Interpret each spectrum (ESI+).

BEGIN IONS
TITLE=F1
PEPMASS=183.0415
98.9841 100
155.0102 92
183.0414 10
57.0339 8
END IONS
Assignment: Likely formula C5H11O5P ([M+H]+, ion C5H12O5P+). Class: Organic phosphoric acids and derivatives. Estimated probability 0.88. Eluted at 7.5 min.
Possible structures for C5H11O5P [M+H]+ (probability): 0.30 ethyl oxiran-2-ylmethyl hydrogen phosphate, CCOP(=O)(O)OCC1CO1 | 0.10 CCOP1(=O)OCC(CO)O1 (in silico) | 0.03 CCOP1(=O)OCC(O)CO1 (in silico) | 0.57 other
Peak formulas, by exact mass: m/z 57.0339 C3H5O+ loss of C2H7O4P | m/z 98.9841 H4O4P+ loss of C5H8O | m/z 155.0102 C3H8O5P+ loss of C2H4 | m/z 183.0414 C5H12O5P+ precursor

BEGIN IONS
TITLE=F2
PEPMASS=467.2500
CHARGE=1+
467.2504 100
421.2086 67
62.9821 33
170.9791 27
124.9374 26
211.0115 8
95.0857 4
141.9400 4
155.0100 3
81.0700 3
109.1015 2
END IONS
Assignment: Neutral losses: C2H6O to 421.2086. Fragments with one fitting formula: 95.0857 C7H11+. Eluted at 7.5 min.

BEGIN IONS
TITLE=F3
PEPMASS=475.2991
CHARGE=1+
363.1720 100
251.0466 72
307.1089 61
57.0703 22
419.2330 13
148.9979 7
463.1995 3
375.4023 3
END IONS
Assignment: [M+H]+ of C28H43O4P; best candidate, uncertain: bis(2,4-ditert-butylphenyl) hydrogen phosphate, CC(C)(C)c1ccc(OP(=O)(O)Oc2ccc(C(C)(C)C)cc2C(C)(C)C)c(C(C)(C)C)c1. Class: Organic phosphoric acids and derivatives. Estimated probability 0.58. Eluted at 7.6 min.
Possible structures for C28H43O4P [M+H]+ (probability): 0.58 bis(2,4-ditert-butylphenyl) hydrogen phosphate, CC(C)(C)c1ccc(OP(=O)(O)Oc2ccc(C(C)(C)C)cc2C(C)(C)C)c(C(C)(C)C)c1 | 0.42 other
Peak formulas, by exact mass: m/z 57.0703 C4H9+ | m/z 251.0466 C12H12O4P+ | m/z 307.1089 C16H20O4P+ loss of C12H24 | m/z 363.1720 C20H28O4P+ loss of C8H16 | m/z 419.2330 C24H36O4P+ loss of C4H8

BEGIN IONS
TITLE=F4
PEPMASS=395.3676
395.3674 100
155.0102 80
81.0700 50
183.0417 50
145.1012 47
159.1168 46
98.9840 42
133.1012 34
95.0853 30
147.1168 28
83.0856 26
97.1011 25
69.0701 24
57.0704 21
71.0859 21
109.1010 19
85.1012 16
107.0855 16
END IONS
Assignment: Composition C29H47+; not identified further. Class: Steroids and steroid derivatives. This scan alone may not settle the call. Estimated probability 0.94. Eluted at 7.6 min.
Peak formulas, by exact mass: m/z 57.0704 C4H9+ | m/z 69.0701 C5H9+ | m/z 71.0859 C5H11+ | m/z 81.0700 C6H9+ | m/z 83.0856 C6H11+ | m/z 85.1012 C6H13+ | m/z 95.0853 C7H11+ | m/z 97.1011 C7H13+ | m/z 107.0855 C8H11+ | m/z 109.1010 C8H13+ | m/z 133.1012 C10H13+ | m/z 145.1012 C11H13+ | m/z 147.1168 C11H15+ | m/z 159.1168 C12H15+ | m/z 395.3674 C29H47+ precursor

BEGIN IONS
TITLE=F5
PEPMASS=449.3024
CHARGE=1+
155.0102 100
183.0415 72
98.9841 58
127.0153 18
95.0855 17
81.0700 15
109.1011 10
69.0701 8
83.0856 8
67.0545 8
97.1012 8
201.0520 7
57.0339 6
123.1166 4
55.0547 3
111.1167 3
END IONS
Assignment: A weak lead: LPA O-20:2, C23H45O6P, [M+H]+. Estimated probability 0.66. Eluted at 7.6 min.
Peak formulas, by exact mass: m/z 57.0339 C3H5O+ | m/z 67.0545 C5H7+ | m/z 69.0701 C5H9+ | m/z 81.0700 C6H9+ | m/z 83.0856 C6H11+ | m/z 95.0855 C7H11+ | m/z 97.1012 C7H13+ | m/z 98.9841 H4O4P+ | m/z 109.1011 C8H13+ | m/z 123.1166 C9H15+ | m/z 127.0153 C2H8O4P+ | m/z 155.0102 C3H8O5P+ | m/z 183.0415 C5H12O5P+ | m/z 201.0520 C5H14O6P+

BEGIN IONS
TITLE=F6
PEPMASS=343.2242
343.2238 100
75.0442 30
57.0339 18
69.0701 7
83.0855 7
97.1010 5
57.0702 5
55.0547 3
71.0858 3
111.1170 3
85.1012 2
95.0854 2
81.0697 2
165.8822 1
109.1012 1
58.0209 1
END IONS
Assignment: Fragments with one fitting formula: 111.1170 C8H15+, 97.1010 C7H13+, 95.0854 C7H11+, 85.1012 C6H13+, 83.0855 C6H11+, 81.0697 C6H9+, 75.0442 C3H7O2+, 71.0858 C5H11+, 69.0701 C5H9+, 57.0702 C4H9+, 57.0339 C3H5O+, 55.0547 C4H7+. Tentative formulas, best first: C20H32NaO3+ (score 0.26, explains 93%). Eluted at 7.6 min.

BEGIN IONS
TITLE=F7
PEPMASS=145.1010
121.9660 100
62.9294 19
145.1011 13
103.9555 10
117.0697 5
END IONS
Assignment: Composition C11H13+; not identified further. This scan alone may not settle the call. Much of the strong signal is not assigned to this ion. Eluted at 7.7 min.

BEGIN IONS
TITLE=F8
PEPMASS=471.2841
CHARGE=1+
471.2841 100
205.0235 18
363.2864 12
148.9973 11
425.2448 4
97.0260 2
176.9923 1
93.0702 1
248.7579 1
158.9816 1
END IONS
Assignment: Likely formula C23H45O6P ([M+Na]+, ion C23H45NaO6P+). Estimated probability 0.84. Eluted at 7.7 min.
Possible structures for C23H45O6P [M+Na]+ (probability): 0.06 CCCCCCCCC=CCCCCCCCC1OCC(COP(=O)(OC)OC)O1 | 0.04 CCCCCCCCC=CCCCCCCCC1OCC(COP(=O)(O)OCC)O1 (in silico) | 0.90 other
Peak formulas, by exact mass: m/z 97.0260 C3H6NaO2+ | m/z 148.9973 C2H7NaO4P+ | m/z 205.0235 C5H11NaO5P+ | m/z 363.2864 C21H40NaO3+ loss of C2H5O3P | m/z 471.2841 C23H45NaO6P+ precursor

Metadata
Source given for the study: environmental samples
Mass spectrometer: Q Exactive
Method: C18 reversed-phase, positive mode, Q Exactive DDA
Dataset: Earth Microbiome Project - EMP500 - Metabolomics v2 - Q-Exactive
